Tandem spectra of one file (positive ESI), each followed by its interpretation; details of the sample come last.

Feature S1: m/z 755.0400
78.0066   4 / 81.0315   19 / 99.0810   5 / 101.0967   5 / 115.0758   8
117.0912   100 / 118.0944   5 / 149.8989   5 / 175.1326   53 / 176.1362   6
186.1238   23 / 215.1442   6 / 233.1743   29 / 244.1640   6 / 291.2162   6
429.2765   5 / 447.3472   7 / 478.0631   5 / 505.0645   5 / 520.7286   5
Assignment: Low-mass fragments fit 117.0912 C6H13O2+, 115.0758 C6H11O2+, 99.0810 C6H11O+. No formula scored well. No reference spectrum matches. Retention time: 9.1 min.

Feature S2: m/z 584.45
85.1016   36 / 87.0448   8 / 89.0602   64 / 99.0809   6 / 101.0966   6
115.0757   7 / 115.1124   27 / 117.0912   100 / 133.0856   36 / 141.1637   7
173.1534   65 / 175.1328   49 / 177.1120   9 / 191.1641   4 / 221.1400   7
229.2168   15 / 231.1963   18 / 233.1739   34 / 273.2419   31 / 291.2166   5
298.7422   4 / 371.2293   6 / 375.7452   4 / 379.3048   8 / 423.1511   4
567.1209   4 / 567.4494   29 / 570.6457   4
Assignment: Low-mass fragments fit 141.1637 C10H21+, 117.0912 C6H13O2+, 115.1124 C7H15O+, 115.0757 C6H11O2+, 101.0966 C6H13O+, 99.0809 C6H11O+, 89.0602 C4H9O2+, 87.0448 C4H7O2+, 85.1016 C6H13+. No formula scored well. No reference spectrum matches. Retention time: 9.3 min.

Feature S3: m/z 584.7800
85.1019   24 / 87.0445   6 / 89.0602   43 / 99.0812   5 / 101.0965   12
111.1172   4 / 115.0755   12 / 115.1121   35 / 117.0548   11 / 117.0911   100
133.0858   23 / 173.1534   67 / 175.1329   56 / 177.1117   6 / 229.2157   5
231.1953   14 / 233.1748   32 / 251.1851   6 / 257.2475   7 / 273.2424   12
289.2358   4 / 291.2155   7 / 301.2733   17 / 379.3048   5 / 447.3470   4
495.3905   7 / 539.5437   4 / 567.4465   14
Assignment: Low-mass fragments fit 133.0858 C6H13O3+, 117.0911 C6H13O2+, 117.0548 C5H9O3+, 115.1121 C7H15O+, 115.0755 C6H11O2+, 101.0965 C6H13O+, 99.0812 C6H11O+, 89.0602 C4H9O2+, 87.0445 C4H7O2+, 85.1019 C6H13+. No formula scored well. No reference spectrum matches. Retention time: 9.3 min.

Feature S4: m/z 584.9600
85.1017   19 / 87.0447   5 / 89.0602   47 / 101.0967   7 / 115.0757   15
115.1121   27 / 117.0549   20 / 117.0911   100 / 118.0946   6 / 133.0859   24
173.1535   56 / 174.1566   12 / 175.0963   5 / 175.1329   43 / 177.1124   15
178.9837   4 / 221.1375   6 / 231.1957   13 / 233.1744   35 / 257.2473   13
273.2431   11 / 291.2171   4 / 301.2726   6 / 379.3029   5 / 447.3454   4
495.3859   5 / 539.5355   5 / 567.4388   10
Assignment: Low-mass fragments fit 133.0859 C6H13O3+, 117.0911 C6H13O2+, 117.0549 C5H9O3+, 115.1121 C7H15O+, 115.0757 C6H11O2+, 101.0967 C6H13O+, 89.0602 C4H9O2+, 85.1017 C6H13+. No formula scored well. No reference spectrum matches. Retention time: 9.3 min.

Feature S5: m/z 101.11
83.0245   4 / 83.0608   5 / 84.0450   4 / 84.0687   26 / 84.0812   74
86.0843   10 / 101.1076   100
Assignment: No formula scored well. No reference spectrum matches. Retention time: 9.4 min.

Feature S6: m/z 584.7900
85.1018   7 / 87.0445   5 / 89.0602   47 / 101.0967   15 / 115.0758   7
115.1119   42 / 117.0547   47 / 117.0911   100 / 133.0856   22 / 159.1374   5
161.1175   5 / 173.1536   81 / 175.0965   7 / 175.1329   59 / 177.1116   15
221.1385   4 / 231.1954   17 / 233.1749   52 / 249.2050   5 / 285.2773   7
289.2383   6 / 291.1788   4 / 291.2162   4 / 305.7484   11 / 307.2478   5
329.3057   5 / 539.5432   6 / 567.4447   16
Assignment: Low-mass fragments fit 117.0911 C6H13O2+, 117.0547 C5H9O3+, 115.1119 C7H15O+, 115.0758 C6H11O2+, 101.0967 C6H13O+, 89.0602 C4H9O2+, 87.0445 C4H7O2+, 85.1018 C6H13+. No formula scored well. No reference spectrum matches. Retention time: 9.4 min.

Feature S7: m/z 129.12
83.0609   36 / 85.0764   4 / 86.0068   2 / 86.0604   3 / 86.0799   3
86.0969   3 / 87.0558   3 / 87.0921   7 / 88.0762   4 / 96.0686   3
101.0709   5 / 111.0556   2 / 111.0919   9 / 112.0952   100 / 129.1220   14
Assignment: No formula scored well. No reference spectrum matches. Retention time: 9.5 min.

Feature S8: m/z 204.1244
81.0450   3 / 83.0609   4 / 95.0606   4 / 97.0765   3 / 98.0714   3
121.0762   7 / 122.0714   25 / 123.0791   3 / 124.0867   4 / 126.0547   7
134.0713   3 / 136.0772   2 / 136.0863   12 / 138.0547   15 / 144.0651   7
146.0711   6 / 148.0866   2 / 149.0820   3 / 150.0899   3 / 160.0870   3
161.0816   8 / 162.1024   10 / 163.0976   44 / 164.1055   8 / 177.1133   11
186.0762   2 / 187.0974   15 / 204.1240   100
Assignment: Low-mass fragments fit 162.1024 C9H12N3+, 160.0870 C9H10N3+, 148.0866 C8H10N3+, 146.0711 C8H8N3+, 144.0651 C6H10NO3+, 136.0863 C7H10N3+, 134.0713 C7H8N3+, 124.0867 C6H10N3+, 122.0714 C6H8N3+, 121.0762 C7H9N2+, 98.0714 C4H8N3+, 97.0765 C5H9N2+, 95.0606 C5H7N2+, 83.0609 C4H7N2+, 81.0450 C4H5N2+. No formula scored well. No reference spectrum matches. Retention time: 9.5 min.

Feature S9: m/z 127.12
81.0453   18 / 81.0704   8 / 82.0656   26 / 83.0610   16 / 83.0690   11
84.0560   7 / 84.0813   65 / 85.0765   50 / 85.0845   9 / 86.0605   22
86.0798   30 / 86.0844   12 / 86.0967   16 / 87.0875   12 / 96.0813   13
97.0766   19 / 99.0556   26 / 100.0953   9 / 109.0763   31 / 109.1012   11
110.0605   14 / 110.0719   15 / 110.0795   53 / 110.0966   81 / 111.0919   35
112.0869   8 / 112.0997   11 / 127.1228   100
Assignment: No formula scored well. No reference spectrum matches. Retention time: 9.5 min.

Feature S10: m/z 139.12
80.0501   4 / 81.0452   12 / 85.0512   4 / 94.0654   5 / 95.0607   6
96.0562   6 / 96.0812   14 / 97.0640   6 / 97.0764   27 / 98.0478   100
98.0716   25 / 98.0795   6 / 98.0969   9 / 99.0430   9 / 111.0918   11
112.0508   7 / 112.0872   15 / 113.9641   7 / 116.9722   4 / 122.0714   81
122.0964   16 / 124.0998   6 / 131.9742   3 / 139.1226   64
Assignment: No formula scored well. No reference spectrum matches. Retention time: 9.7 min.

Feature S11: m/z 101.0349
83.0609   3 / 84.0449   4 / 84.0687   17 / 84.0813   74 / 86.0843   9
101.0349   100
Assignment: No formula scored well. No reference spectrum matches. Retention time: 9.7 min.

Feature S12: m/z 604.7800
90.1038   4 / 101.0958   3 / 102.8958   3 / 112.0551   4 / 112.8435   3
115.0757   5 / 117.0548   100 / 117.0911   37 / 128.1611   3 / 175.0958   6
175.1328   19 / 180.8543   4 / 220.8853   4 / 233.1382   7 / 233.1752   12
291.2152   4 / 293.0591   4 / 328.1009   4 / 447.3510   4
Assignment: Low-mass fragments fit 117.0911 C6H13O2+, 117.0548 C5H9O3+. No formula scored well. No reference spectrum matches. Retention time: 9.7 min.

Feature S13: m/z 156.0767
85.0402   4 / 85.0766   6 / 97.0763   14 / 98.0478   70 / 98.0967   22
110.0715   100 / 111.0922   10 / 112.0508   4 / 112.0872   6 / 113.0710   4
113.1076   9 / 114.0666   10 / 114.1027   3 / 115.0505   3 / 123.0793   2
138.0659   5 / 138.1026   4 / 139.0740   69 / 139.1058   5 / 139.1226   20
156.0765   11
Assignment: Low-mass fragments fit 138.0659 C6H8N3O+, 97.0763 C5H9N2+, 85.0766 C4H9N2+. No formula scored well. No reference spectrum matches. Retention time: 9.8 min.

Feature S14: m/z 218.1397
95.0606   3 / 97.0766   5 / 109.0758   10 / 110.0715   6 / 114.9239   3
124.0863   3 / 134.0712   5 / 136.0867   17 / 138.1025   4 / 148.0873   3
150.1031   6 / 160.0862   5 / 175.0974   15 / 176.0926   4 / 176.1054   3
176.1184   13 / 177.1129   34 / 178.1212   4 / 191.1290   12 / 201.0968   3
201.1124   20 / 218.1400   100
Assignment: Low-mass fragments fit 160.0862 C9H10N3+, 138.1025 C7H12N3+, 136.0867 C7H10N3+, 134.0712 C7H8N3+, 124.0863 C6H10N3+, 109.0758 C6H9N2+, 97.0766 C5H9N2+, 95.0606 C5H7N2+. No formula scored well. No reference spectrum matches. Retention time: 10.2 min.

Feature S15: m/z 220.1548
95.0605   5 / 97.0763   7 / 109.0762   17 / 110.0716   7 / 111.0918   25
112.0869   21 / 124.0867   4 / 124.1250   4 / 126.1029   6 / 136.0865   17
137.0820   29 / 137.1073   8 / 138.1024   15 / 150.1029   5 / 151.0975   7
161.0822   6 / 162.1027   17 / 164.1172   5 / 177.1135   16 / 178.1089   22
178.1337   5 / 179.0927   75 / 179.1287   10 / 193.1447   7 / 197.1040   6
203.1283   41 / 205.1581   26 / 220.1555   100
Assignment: Low-mass fragments fit 161.0822 C8H9N4+, 138.1024 C7H12N3+, 137.1073 C8H13N2+, 136.0865 C7H10N3+, 124.0867 C6H10N3+, 112.0869 C5H10N3+, 111.0918 C6H11N2+, 109.0762 C6H9N2+, 97.0763 C5H9N2+, 95.0605 C5H7N2+. No formula scored well. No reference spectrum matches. Retention time: 10.4 min.

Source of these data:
Organism or sample type: Homo sapiens
Mass spectrometer: Q Exactive
Study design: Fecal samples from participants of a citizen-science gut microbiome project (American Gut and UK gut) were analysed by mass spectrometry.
Method: Q Exactive
Material: feces
Project: AMG SeedGrant
Keywords: fecal, American gut, uk gut
